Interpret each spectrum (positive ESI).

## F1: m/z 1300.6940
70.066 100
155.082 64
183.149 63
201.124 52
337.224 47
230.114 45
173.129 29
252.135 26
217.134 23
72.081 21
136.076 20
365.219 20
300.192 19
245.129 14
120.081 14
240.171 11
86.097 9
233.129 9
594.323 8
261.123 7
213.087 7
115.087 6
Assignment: Ion formula probably C64H94N13O16+. Eluted at 228 s.
Fragment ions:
  m/z 337.224 C17H29N4O3+
  m/z 300.192 C14H26N3O4+
  m/z 261.123 C14H17N2O3+
  m/z 252.135 C12H18N3O3+
  m/z 245.129 C14H17N2O2+
  m/z 240.171 C12H22N3O2+
  m/z 233.129 C13H17N2O2+
  m/z 230.114 C9H16N3O4+
  m/z 217.134 C13H17N2O+
  m/z 213.087 C9H13N2O4+
  m/z 201.124 C9H17N2O3+
  m/z 183.149 C10H19N2O+
  m/z 173.129 C8H17N2O2+
  m/z 155.082 C7H11N2O2+
  m/z 136.076 C8H10NO+
  m/z 120.081 C8H10N+
  m/z 115.087 C5H11N2O+
  m/z 86.097 C5H12N+
  m/z 72.081 C4H10N+
  m/z 70.066 C4H8N+

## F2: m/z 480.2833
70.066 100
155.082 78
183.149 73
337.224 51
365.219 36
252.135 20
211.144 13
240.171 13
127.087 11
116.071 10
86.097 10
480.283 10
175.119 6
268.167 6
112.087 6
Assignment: [M+H]+ of C23H37N5O6; a weak lead is CCC(C)C(NC(=O)C1CCCN1C(=O)CNC(=O)C1CCCN1)C(=O)N1CCCC1C(=O)O or something close to it. Likely class: Polypeptides. Eluted at 232 s.
Possible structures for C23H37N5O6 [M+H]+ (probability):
  0.34 CCC(C)C(NC(=O)C1CCCN1C(=O)CNC(=O)C1CCCN1)C(=O)N1CCCC1C(=O)O
  0.03 CC(C)CC(NC(=O)C1CCCN1C(=O)CNC(=O)C1CCCN1)C(=O)N1CCCC1C(=O)O (in silico)
  0.63 none of these
Fragment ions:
  m/z 480.283 precursor
  m/z 365.219 C18H29N4O4+ (C5H9NO2 lost)
  m/z 337.224 C17H29N4O3+ (C6H9NO3 lost)
  m/z 268.167 C13H22N3O3+
  m/z 252.135 C12H18N3O3+
  m/z 240.171 C12H22N3O2+
  m/z 211.144 C11H19N2O2+
  m/z 183.149 C10H19N2O+
  m/z 175.119 C6H15N4O2+
  m/z 155.082 C7H11N2O2+
  m/z 127.087 C6H11N2O+
  m/z 116.071 C5H10NO2+
  m/z 112.087 C5H10N3+
  m/z 86.097 C5H12N+
  m/z 70.066 C4H8N+

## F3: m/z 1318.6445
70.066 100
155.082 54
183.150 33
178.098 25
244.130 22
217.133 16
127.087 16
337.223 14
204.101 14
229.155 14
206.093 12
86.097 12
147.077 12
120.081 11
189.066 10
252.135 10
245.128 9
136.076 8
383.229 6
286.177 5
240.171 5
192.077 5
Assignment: Small ions: 155.082 C7H11N2O2+, 147.077 C5H11N2O3+, 136.076 C8H10NO+, 127.087 C6H11N2O+, 120.081 C8H10N+, 86.097 C5H12N+, 70.066 C4H8N+. Eluted at 234 s.

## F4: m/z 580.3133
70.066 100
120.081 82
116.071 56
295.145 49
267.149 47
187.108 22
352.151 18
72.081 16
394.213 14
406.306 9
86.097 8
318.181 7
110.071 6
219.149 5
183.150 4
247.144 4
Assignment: Likely CC(NC(=O)C(NC(=O)C(Cc1ccccc1)NC(=O)C(N)Cc1ccccc1)C(C)C)C(=O)N1CCCC1C(=O)O or a close isomer (C31H41N5O6, [M+H]+). Eluted at 240 s.
Possible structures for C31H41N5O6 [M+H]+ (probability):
  0.73 CC(NC(=O)C(NC(=O)C(Cc1ccccc1)NC(=O)C(N)Cc1ccccc1)C(C)C)C(=O)N1CCCC1C(=O)O
  0.27 none of these
Fragment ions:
  m/z 394.213 C23H28N3O3+ (C8H14N2O3 lost)
  m/z 352.151 C16H22N3O6+
  m/z 318.181 C17H24N3O3+
  m/z 295.145 C18H19N2O2+
  m/z 267.149 C17H19N2O+
  m/z 247.144 C14H19N2O2+
  m/z 219.149 C13H19N2O+
  m/z 187.108 C8H15N2O3+
  m/z 183.150 C10H19N2O+
  m/z 120.081 C8H10N+
  m/z 116.071 C5H10NO2+
  m/z 110.071 C5H8N3+
  m/z 86.097 C5H12N+
  m/z 72.081 C4H10N+
  m/z 70.066 C4H8N+

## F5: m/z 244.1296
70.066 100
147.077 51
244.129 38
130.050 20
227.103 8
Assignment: Likely Pro-Gln, NC(=O)CCC(NC(=O)C1CCCN1)C(=O)O or a close isomer (C10H17N3O4, [M+H]+). Eluted at 242 s.
Possible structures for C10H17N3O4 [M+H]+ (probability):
  0.84 Pro-Gln, NC(=O)CCC(NC(=O)C1CCCN1)C(=O)O
  0.16 none of these
Fragment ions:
  m/z 244.129 precursor
  m/z 227.103 C10H15N2O4+ (NH3 lost)
  m/z 147.077 C5H11N2O3+ (C5H7NO lost)
  m/z 130.050 C5H8NO3+ (C5H10N2O lost)
  m/z 70.066 C4H8N+ (C6H10N2O4 lost)

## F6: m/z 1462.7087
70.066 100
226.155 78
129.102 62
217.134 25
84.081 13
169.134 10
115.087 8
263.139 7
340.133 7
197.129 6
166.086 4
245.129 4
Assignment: Small ions: 169.134 C9H17N2O+, 129.102 C6H13N2O+, 115.087 C5H11N2O+, 84.081 C5H10N+, 70.066 C4H8N+. Eluted at 242 s.

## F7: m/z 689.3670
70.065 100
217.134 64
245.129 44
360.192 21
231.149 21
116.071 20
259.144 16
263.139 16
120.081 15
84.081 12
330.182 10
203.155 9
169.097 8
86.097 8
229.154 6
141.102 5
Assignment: Small ions: 169.097 C8H13N2O2+, 141.102 C7H13N2O+, 120.081 C8H10N+, 116.071 C5H10NO2+, 86.097 C5H12N+, 84.081 C5H10N+, 70.065 C4H8N+. Eluted at 245 s.

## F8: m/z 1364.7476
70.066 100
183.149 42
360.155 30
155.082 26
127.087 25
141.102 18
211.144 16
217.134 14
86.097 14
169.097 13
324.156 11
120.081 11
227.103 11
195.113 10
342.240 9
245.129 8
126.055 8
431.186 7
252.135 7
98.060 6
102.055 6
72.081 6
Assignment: Small ions: 169.097 C8H13N2O2+, 155.082 C7H11N2O2+, 141.102 C7H13N2O+, 127.087 C6H11N2O+, 126.055 C6H8NO2+, 120.081 C8H10N+, 102.055 C4H8NO2+, 98.060 C5H8NO+, 86.097 C5H12N+, 72.081 C4H10N+, 70.066 C4H8N+. Eluted at 246 s.

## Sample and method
Organism listed for the study: Bacteria
Instrument: Q Exactive
Preparation in this study: Methanol extraction of cultures; C18 reversed-phase UHPLC, Thermo Q Exactive, positive polarity data-dependent LC-MS/MS.
Strain: JB182
Dataset: Cheese culture extracts 20190516
Repository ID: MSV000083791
